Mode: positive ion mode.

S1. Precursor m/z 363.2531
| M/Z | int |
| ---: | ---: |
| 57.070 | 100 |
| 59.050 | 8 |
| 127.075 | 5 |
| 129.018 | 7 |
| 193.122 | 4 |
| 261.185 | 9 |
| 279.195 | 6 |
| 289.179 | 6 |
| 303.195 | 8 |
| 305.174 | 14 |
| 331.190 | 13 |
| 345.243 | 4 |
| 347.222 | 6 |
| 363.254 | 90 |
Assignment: Composition C22H35O4+; not identified further. A better scan would help confirm this. Estimated probability 0.96. It comes off at 4.7 min.
Peaks:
  363.254: C22H35O4+ precursor
  347.222: C21H31O4+ (CH4 lost)
  305.174: C18H25O4+ (C4H10 lost)
  303.195: C19H27O3+ (C3H8O lost)
  289.179: C18H25O3+ (C4H10O lost)
  279.195: C17H27O3+ (C5H8O lost)
  261.185: C17H25O2+
  129.018: C5H5O4+
  127.075: C7H11O2+
  59.050: C3H7O+
  57.070: C4H9+

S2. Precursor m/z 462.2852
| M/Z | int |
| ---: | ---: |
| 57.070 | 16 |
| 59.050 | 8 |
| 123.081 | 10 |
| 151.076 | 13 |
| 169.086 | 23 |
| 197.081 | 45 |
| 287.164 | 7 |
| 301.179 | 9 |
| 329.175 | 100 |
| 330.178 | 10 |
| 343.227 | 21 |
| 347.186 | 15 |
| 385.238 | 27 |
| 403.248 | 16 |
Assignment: Ion C26H40NO6+, likely [M+NH4]+ of C26H36O6; structure open. Estimated probability 0.82. It comes off at 4.7 min.
Peaks:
  403.248: C24H35O5+ (C2H5NO lost)
  385.238: C24H33O4+ (C2H7NO2 lost)
  347.186: C20H27O5+
  343.227: C22H31O3+
  329.175: C20H25O4+
  301.179: C19H25O3+
  287.164: C18H23O3+
  197.081: C10H13O4+
  169.086: C9H13O3+
  151.076: C9H11O2+
  123.081: C8H11O+
  59.050: C3H7O+
  57.070: C4H9+

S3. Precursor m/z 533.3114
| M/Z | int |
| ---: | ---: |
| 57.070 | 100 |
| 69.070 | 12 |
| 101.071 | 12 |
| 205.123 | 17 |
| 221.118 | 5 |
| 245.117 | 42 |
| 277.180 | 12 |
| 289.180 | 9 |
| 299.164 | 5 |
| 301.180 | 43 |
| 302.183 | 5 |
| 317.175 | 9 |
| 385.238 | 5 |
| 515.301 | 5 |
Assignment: Ion C30H45O8+, likely [M+H]+ of C30H44O8; structure open. Likely class: Prenol lipids. Estimated probability 0.81. It comes off at 4.7 min.
Peaks:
  515.301: C30H43O7+ (H2O lost)
  385.238: C24H33O4+
  317.175: C19H25O4+
  301.180: C19H25O3+
  299.164: C19H23O3+
  289.180: C18H25O3+
  277.180: C17H25O3+
  245.117: C15H17O3+
  221.118: C13H17O3+
  205.123: C13H17O2+
  69.070: C5H9+
  57.070: C4H9+

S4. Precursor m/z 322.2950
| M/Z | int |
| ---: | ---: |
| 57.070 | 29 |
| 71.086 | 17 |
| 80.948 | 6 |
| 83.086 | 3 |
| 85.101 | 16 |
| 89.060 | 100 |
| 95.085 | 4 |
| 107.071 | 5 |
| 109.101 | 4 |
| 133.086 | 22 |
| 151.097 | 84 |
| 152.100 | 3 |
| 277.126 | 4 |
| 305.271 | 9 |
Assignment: Likely 2-[2-(2-undecoxyethoxy)ethoxy]ethanol, CCCCCCCCCCCOCCOCCOCCO or a close isomer (C17H36O4, [M+NH4]+). Likely class: Organooxygen compounds. Estimated probability 0.72. It comes off at 4.7 min.
Peaks:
  151.097: C6H15O4+
  107.071: C4H11O3+
  85.101: C6H13+
  71.086: C5H11+
  57.070: C4H9+
Structure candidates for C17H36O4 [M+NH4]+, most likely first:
  2-[2-(2-undecoxyethoxy)ethoxy]ethanol, CCCCCCCCCCCOCCOCCOCCO: 0.72
  something else: 0.28

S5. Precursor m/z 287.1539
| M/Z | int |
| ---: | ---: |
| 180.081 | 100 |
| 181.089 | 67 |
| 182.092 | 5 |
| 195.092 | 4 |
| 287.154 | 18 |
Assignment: Ion C20H19N2+, likely [M+H]+ of C20H18N2; structure open. Estimated probability 0.72. It comes off at 4.7 min.
Peaks:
  287.154: C20H19N2+ precursor
  195.092: C13H11N2+ (C7H8 lost)
  181.089: C13H11N+•
  180.081: C13H10N+

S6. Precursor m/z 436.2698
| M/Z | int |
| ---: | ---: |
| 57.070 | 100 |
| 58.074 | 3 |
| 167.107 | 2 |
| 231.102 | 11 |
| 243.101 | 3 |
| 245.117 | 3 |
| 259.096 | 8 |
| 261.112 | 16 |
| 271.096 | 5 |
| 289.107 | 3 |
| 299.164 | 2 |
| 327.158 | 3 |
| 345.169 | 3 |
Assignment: Ion formula probably C24H38NO6+. Estimated probability 0.77. It comes off at 4.7 min.
Peaks:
  261.112: C15H17O4+
  231.102: C14H15O3+
  57.070: C4H9+

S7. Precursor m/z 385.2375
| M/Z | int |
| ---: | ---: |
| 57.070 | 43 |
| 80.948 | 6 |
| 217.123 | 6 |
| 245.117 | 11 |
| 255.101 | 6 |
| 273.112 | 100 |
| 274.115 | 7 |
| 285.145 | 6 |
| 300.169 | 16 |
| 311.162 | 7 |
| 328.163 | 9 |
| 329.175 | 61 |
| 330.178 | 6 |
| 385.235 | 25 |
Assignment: Ion formula probably C22H34NaO4+. Estimated probability 0.59. It comes off at 4.7 min.
Peaks:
  385.235: C22H34NaO4+ precursor
  329.175: C18H26NaO4+ (C4H8 lost)
  311.162: C18H24NaO3+ (C4H10O lost)
  300.169: C17H25NaO3+•
  285.145: C16H22NaO3+
  245.117: C15H17O3+
  217.123: C14H17O2+
  57.070: C4H9+

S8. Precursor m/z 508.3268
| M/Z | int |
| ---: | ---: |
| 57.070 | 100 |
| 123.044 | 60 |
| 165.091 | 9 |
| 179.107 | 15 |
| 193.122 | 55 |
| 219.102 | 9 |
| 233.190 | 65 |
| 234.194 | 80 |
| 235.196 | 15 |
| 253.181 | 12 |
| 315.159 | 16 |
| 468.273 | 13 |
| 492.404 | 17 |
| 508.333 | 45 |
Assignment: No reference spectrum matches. No confident formula. Fragments with one fitting formula: 57.070 C4H9+. It comes off at 4.8 min.

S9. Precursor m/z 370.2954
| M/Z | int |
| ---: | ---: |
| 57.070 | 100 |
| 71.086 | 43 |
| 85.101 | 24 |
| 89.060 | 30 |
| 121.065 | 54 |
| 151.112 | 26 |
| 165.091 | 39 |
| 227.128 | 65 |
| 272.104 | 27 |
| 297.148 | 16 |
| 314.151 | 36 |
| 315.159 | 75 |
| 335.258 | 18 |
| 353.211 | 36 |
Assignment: Ion C21H40NO4+, likely [M+NH4]+ of C21H36O4; structure open. A better scan would help confirm this. Estimated probability 0.85. It comes off at 4.8 min.
Peaks:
  335.258: C21H35O3+ (H2O + NH3 lost)
  227.128: C12H19O4+
  165.091: C10H13O2+
  151.112: C10H15O+
  121.065: C8H9O+
  85.101: C6H13+
  71.086: C5H11+
  57.070: C4H9+

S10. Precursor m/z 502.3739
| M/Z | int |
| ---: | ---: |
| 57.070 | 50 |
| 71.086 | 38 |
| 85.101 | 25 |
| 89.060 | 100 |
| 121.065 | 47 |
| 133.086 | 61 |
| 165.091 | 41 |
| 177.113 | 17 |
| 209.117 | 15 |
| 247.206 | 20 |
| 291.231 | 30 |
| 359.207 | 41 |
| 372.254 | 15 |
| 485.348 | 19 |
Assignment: Tentatively CCCCCCCCCc1ccc(OCCOCCOCCOCCOCCOCCO)cc1 or a related isomer (C27H48O7, [M+NH4]+). Likely class: Benzene and substituted derivatives. Estimated probability 0.51. It comes off at 4.8 min.
Peaks:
  485.348: C27H49O7+ (NH3 lost)
  359.207: C18H31O7+
  247.206: C17H27O+
  209.117: C12H17O3+
  165.091: C10H13O2+
  121.065: C8H9O+
  85.101: C6H13+
  71.086: C5H11+
  57.070: C4H9+
Structure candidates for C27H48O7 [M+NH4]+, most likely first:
  CCCCCCC(C)(C)c1ccc(OCCOCCOCCOCCOCCOCCO)cc1: 0.21
  CCCCCCCCCc1ccc(OCCOCCOCCOCCOCCOCCO)cc1: 0.14
  something else: 0.65

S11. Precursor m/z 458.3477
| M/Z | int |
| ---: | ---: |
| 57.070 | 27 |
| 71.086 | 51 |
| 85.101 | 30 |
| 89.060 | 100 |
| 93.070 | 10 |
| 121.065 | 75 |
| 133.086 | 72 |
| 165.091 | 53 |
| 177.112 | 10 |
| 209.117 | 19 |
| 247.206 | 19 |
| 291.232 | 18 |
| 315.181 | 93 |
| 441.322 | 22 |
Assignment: Tentatively CCCCCCCCCc1ccc(OCCOCCOCCOCCOCCO)cc1 or a related isomer (C25H44O6, [M+NH4]+). Likely class: Benzene and substituted derivatives. Estimated probability 0.51. It comes off at 4.8 min.
Peaks:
  441.322: C25H45O6+ (NH3 lost)
  315.181: C16H27O6+
  247.206: C17H27O+
  209.117: C12H17O3+
  165.091: C10H13O2+
  121.065: C8H9O+
  93.070: C7H9+
  85.101: C6H13+
  71.086: C5H11+
  57.070: C4H9+
Structure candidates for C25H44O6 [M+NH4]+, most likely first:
  CCCCCCC(C)(C)c1ccc(OCCOCCOCCOCCOCCO)cc1: 0.28
  CCCCCCCCCc1ccc(OCCOCCOCCOCCOCCO)cc1: 0.14
  something else: 0.58

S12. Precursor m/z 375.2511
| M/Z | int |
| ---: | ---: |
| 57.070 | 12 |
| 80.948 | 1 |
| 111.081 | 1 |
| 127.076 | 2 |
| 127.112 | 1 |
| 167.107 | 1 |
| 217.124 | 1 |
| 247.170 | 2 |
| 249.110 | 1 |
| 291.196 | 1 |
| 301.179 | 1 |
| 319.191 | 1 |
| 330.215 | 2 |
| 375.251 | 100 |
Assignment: Ion formula probably C21H36NaO4+. A better scan would help confirm this. Estimated probability 0.72. It comes off at 4.8 min.
Peaks:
  375.251: C21H36NaO4+ precursor
  301.179: C17H26NaO3+ (C4H10O lost)
  291.196: C18H27O3+ (C3H9NaO lost)
  249.110: C12H18NaO4+
  247.170: C16H23O2+
  167.107: C10H15O2+
  127.112: C8H15O+
  127.076: C7H11O2+
  111.081: C7H11O+
  57.070: C4H9+
Structure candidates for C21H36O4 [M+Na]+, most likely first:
  ethyl 5-tetradecoxyfuran-2-carboxylate, CCCCCCCCCCCCCCOc1ccc(C(=O)OCC)o1: 0.17
  something else: 0.83

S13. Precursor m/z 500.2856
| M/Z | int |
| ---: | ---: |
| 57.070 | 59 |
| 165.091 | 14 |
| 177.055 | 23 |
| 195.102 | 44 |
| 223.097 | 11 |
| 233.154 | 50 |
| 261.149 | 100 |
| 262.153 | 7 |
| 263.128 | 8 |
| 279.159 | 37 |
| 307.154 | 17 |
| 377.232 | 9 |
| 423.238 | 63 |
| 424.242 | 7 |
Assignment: Ion formula probably C25H42NO9+. Estimated probability 0.80. It comes off at 4.8 min.
Peaks:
  423.238: C23H35O7+ (C2H7NO2 lost)
  377.232: C22H33O5+
  307.154: C17H23O5+
  279.159: C16H23O4+
  263.128: C15H19O4+
  261.149: C16H21O3+
  233.154: C15H21O2+
  223.097: C12H15O4+
  195.102: C11H15O3+
  177.055: C10H9O3+
  165.091: C10H13O2+
  57.070: C4H9+

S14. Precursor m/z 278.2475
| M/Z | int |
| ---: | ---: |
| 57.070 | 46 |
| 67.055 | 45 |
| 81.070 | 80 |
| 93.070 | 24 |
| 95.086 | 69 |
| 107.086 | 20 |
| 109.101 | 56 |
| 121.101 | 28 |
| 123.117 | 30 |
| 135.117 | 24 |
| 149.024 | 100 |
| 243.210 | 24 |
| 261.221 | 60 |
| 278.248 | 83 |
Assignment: Ion formula probably C18H32NO+. Estimated probability 0.88. It comes off at 4.8 min.
Peaks:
  278.248: C18H32NO+ precursor
  261.221: C18H29O+ (NH3 lost)
  243.210: C18H27+ (H2O + NH3 lost)
  135.117: C10H15+
  123.117: C9H15+
  121.101: C9H13+
  109.101: C8H13+
  107.086: C8H11+
  95.086: C7H11+
  93.070: C7H9+
  81.070: C6H9+
  67.055: C5H7+
  57.070: C4H9+

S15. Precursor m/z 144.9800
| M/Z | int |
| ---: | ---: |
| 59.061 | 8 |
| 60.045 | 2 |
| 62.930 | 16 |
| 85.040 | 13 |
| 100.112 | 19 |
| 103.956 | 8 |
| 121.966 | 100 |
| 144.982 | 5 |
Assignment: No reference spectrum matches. No confident formula. It comes off at 4.8 min.

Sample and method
Source given for the study: environmental samples
MS platform: Q Exactive
Preparation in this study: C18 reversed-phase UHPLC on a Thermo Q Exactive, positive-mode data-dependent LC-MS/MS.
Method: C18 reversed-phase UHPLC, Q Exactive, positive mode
Dataset: EMP 500 Metabolomics
Keywords: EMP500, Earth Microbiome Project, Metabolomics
